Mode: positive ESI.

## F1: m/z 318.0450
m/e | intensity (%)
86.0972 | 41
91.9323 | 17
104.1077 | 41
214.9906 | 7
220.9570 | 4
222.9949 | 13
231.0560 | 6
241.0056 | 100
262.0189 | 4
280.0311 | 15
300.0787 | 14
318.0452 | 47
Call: Ranked ion formulas (unconfirmed): C17H14Cl2NO+ (score 0.56, explains 68%). Top candidate: [M+H]+ of C17H13Cl2NO. If C17H14Cl2NO+: assigned ions: 280.0311 C14H12Cl2NO+, 262.0189 C14H10Cl2N+. Retention 95 s.

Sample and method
Organism: Homo sapiens
Mass spectrometer: Q-Exactive
Preparation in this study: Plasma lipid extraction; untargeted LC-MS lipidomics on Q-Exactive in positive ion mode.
Clinical group: normal control
Method: positive mode LC-MS, Q-Exactive
Material: plasma
Data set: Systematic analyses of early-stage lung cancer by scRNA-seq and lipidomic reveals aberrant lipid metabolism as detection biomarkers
